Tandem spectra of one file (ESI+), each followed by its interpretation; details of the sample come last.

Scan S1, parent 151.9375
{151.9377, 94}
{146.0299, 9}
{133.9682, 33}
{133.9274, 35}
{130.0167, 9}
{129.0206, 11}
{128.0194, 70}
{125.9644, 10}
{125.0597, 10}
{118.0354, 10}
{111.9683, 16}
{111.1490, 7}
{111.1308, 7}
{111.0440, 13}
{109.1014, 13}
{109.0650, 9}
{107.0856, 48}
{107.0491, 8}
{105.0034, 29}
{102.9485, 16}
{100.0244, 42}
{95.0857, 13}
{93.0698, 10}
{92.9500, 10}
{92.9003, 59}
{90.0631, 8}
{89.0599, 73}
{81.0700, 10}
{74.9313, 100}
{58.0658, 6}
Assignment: Precursor loses H2O to 133.9274. Observed at 0.1 min.

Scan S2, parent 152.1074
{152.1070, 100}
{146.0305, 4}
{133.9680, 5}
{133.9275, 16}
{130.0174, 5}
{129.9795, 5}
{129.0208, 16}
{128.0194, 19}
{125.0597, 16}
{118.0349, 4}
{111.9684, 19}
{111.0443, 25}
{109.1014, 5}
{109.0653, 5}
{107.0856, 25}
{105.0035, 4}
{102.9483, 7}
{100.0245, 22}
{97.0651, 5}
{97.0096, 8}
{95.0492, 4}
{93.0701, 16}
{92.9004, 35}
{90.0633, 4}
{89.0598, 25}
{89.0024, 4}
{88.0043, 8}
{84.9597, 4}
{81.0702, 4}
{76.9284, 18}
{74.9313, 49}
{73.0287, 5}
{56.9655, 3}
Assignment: Precursor loses CH3NO to 107.0856. Small ions: 109.1014 C8H13+, 109.0653 C7H9O+, 107.0856 C8H11+, 93.0701 C7H9+, 81.0702 C6H9+. Observed at 0.2 min.

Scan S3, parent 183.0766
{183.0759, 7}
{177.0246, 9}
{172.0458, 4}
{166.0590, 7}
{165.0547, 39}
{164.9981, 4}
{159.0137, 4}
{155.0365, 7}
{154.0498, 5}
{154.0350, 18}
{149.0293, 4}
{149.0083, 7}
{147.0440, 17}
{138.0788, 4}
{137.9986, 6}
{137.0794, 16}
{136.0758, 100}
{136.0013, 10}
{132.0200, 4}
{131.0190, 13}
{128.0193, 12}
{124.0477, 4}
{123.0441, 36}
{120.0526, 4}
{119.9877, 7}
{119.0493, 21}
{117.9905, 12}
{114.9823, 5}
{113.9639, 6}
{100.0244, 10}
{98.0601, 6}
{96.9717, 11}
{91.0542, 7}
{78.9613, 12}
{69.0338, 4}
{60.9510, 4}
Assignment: Ion formula probably C8H11N2O3+. The call may need more than this one scan. Observed at 0.4 min.

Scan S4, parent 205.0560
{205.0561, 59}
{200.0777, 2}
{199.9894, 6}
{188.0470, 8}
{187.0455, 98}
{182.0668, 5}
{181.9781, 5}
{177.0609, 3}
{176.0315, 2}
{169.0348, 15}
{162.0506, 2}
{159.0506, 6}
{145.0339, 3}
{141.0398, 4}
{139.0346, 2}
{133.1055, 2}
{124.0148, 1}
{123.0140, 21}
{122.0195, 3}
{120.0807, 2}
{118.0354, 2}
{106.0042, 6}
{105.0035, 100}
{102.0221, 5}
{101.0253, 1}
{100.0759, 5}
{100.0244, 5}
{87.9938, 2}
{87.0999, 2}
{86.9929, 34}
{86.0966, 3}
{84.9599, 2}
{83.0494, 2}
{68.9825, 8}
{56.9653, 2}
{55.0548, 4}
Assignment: Precursor loses H2O to 187.0455, 2 H2O to 169.0348. Observed at 0.5 min.

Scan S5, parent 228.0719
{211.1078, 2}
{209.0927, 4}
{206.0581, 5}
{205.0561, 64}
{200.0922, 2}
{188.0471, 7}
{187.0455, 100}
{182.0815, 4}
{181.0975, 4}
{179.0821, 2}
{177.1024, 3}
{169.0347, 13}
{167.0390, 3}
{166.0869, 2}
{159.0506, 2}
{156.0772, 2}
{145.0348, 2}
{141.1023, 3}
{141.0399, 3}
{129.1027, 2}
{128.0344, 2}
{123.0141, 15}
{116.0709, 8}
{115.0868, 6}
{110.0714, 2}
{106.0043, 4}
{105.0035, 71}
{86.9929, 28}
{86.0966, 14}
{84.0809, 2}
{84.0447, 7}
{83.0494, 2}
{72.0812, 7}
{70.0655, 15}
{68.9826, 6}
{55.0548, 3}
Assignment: Unassigned. Observed at 0.5 min.

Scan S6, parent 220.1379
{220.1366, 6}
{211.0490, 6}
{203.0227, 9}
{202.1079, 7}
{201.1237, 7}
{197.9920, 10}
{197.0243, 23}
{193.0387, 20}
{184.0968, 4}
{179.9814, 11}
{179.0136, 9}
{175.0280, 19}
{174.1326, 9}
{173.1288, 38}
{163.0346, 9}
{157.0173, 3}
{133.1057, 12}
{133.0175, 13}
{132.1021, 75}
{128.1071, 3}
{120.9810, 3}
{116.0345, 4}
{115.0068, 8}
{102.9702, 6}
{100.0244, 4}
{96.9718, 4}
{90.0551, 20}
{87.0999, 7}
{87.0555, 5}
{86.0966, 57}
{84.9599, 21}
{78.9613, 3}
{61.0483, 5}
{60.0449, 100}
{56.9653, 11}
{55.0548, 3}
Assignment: [M+H]+ of C9H18N2O4; a weak lead is Serylleucine, CC(C)CC(NC(=O)C(N)CO)C(=O)O or something close to it. What was isolated is the M+1 isotope of that ion. Estimated probability 0.51. Observed at 0.6 min.

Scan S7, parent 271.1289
{271.1298, 32} C12H19N2O5+ precursor
{256.1049, 2}
{241.1185, 21} C11H17N2O4+ loss of CH2O
{224.9328, 8}
{222.0957, 7}
{221.0927, 100} C11H13N2O3+ loss of CH6O2
{220.0851, 5}
{218.0874, 2}
{212.1160, 2}
{207.0768, 4}
{206.9664, 10}
{195.1133, 8} C10H15N2O2+ loss of C2H4O3
{195.0766, 4}
{191.0598, 4}
{188.9559, 9}
{182.1066, 4}
{181.0966, 4}
{179.0831, 2}
{175.0869, 21} C10H11N2O+ loss of C2H8O4
{164.0948, 5}
{157.0758, 2}
{156.0777, 2}
{151.0867, 4} C8H11N2O+
{136.0757, 2}
{133.0861, 2}
{129.1027, 5} C6H13N2O+
{116.0709, 6} C5H10NO2+
{103.0396, 2}
{89.0600, 2}
{87.0443, 4}
{86.0966, 8} C5H12N+
{84.9601, 5}
{84.0811, 2}
{84.0446, 4}
{72.0812, 9} C4H10N+
{70.0656, 9} C4H8N+
Assignment: Ion C12H19N2O5+, likely [M+H]+ of C12H18N2O5; structure open. Estimated probability 0.78. Observed at 0.6 min.

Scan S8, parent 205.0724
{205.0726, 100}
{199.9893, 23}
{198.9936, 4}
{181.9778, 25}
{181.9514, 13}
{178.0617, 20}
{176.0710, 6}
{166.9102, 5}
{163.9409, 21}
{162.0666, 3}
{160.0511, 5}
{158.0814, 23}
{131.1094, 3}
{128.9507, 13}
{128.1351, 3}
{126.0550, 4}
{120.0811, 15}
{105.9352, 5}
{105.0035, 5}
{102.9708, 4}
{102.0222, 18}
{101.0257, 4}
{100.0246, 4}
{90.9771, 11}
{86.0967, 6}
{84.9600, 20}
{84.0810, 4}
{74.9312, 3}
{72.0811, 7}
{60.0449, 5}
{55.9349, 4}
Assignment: Precursor loses HCN to 178.0617, HNCO to 162.0666, CH3NO to 160.0511. Small ions: 86.0967 C5H12N+, 84.0810 C5H10N+, 72.0811 C4H10N+, 60.0449 C2H6NO+. Commonly read as 86.0967 (leucine or isoleucine immonium), 84.0810 (lysine or pipecolate immonium), though other structures fit. Observed at 0.7 min.

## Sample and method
Source given for the study: environmental samples
Mass spectrometer: Q Exactive
Preparation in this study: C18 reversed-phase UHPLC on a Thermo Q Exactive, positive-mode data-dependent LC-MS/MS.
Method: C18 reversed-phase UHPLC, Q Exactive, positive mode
Study: EMP 500 Metabolomics
Repository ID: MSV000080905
